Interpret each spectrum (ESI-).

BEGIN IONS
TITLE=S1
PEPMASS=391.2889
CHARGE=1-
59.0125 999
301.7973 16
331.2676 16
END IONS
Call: Tentative composition C21H43O4S-. This ion alone may not settle the call. RT 11.8 min. Collision energy 40.

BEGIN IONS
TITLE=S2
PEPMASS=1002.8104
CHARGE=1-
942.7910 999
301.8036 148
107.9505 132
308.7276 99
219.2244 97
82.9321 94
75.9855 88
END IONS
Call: A weak lead: PE 50:0, C55H110NO8P, [M+CH3COO]-. RT 11.8 min. Collision energy 40.
Annotated peaks: m/z 942.7910 C55H109NO8P- loss of C2H4O2

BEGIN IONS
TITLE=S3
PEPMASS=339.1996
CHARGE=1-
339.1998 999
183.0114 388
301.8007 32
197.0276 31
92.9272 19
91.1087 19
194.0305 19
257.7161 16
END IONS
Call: Tentative composition C19H31O3S-. RT 11.2 min. Collision energy 40.
Annotated peaks: m/z 339.1998 C19H31O3S- (precursor); m/z 197.0276 C9H9O3S-; m/z 183.0114 C8H7O3S-
Possible structures for C19H32O3S [M-H]- (probability): 4-tridecan-3-ylbenzenesulfonic acid, CCCCCCCCCCC(CC)c1ccc(S(=O)(=O)O)cc1, p=0.13; none of these, p=0.87

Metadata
MS platform: Thermo Q Exactive HF hybrid Orbitrap
Run type: blank
Dataset: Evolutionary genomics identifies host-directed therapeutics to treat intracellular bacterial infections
